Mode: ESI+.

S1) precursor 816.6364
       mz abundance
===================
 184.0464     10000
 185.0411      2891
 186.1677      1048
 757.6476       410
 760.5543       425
Best ion formula, uncertain: C46H89NO8P+. The selected precursor is its M+2 isotope peak. RT = 22.5 min

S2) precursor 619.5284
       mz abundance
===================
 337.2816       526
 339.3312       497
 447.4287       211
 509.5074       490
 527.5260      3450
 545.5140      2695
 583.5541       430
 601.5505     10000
Best ion formula, uncertain: C39H71O5+. This scan alone may not settle the call. Some main peaks are unassigned, so the spectrum may be mixed. RT = 22.5 min

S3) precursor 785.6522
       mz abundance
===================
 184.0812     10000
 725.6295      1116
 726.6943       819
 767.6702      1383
Best ion formula, uncertain: C45H90N2O6P+. RT = 22.7 min

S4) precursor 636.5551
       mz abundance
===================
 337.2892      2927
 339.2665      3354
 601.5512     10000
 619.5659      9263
Best ion formula, uncertain: C39H74NO5+. Some main peaks are unassigned, so the spectrum may be mixed. RT = 22.5 min

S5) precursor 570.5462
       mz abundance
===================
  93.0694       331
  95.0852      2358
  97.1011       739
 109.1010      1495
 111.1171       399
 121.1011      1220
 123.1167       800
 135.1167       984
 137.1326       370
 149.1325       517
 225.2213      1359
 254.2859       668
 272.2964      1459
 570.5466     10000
Best ion formula, uncertain: C35H72NO4+. This scan alone may not settle the call. RT = 22.7 min.
Peaks:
  570.5466: C35H72NO4+ (precursor)
  225.2213: C15H29O+
  149.1325: C11H17+
  137.1326: C10H17+
  135.1167: C10H15+
  123.1167: C9H15+
  121.1011: C9H13+
  111.1171: C8H15+
  109.1010: C8H13+
  97.1011: C7H13+
  95.0852: C7H11+
  93.0694: C7H9+

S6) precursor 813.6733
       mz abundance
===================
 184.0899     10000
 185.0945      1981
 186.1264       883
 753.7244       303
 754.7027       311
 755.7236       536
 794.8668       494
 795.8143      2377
Best ion formula, uncertain: C47H92N2O6P+. The selected precursor is its M+2 isotope peak. RT = 22.5 min

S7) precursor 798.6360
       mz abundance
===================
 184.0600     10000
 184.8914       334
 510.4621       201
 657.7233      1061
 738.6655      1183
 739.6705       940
A weak lead: PC 38:1, C46H90NO8P, [M+H-H2O]+. RT = 22.5 min.
Peaks:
  184.0600: C8H10NO4+

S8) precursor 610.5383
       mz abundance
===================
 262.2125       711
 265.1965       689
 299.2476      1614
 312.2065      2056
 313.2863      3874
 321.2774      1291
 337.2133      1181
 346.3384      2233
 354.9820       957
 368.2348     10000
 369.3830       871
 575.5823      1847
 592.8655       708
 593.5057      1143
Best ion formula, uncertain: C37H72NO5+. This scan alone may not settle the call. RT = 22.7 min

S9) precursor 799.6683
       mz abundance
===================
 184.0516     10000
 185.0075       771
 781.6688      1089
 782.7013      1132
Likely formula C46H91N2O6P ([M+H]+, ion C46H92N2O6P+). This scan alone may not settle the call. RT = 22.6 min

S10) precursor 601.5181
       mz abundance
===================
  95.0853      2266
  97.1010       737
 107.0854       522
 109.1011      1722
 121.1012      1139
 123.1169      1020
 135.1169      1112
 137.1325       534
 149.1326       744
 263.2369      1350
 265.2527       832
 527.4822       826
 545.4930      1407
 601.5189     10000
Best ion formula, uncertain: C39H69O4+. RT = 22.5 min.
Peaks:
  601.5189: C39H69O4+ (precursor)
  545.4930: C36H65O3+ loss of C3H4O
  527.4822: C36H63O2+ loss of C3H6O2
  265.2527: C18H33O+
  263.2369: C18H31O+
  149.1326: C11H17+
  137.1325: C10H17+
  135.1169: C10H15+
  123.1169: C9H15+
  121.1012: C9H13+
  109.1011: C8H13+
  107.0854: C8H11+
  97.1010: C7H13+
  95.0853: C7H11+

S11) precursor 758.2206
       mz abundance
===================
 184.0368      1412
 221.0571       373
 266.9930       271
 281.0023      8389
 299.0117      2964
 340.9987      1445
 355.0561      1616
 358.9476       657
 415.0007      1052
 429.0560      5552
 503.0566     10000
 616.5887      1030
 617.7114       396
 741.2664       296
Likely siloxane background ion. This scan alone may not settle the call. RT = 22.8 min

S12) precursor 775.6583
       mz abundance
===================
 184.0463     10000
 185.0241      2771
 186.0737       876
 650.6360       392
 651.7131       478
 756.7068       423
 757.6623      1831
Best ion formula, uncertain: C44H90N2O6P+. The selected precursor is its M+2 isotope peak. RT = 22.7 min

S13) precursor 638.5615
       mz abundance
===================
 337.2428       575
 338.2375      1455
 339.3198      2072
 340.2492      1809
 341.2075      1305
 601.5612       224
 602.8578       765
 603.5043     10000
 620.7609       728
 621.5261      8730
Best ion formula, uncertain: C39H74NO5+. The selected precursor is its M+2 isotope peak. RT = 22.5 min

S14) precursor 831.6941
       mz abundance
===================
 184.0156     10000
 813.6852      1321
Best ion formula, uncertain: C47H96N2O7P+. This scan alone may not settle the call. RT = 22.6 min.
Peaks:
  813.6852: C47H94N2O6P+ loss of H2O
  184.0156: C7H7NO3P+

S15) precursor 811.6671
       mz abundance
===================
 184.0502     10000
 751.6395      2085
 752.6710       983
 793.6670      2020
Likely formula C47H91N2O6P ([M+H]+, ion C47H92N2O6P+). Likely class: Sphingolipids. This scan alone may not settle the call. RT = 22.6 min

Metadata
Instrument: LTQ Velos ETD
Study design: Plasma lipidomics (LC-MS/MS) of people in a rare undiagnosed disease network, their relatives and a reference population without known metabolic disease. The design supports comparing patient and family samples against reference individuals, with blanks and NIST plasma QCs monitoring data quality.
Run type: pooled QC
Method: LC-MS/MS lipidomics positive mode
Study: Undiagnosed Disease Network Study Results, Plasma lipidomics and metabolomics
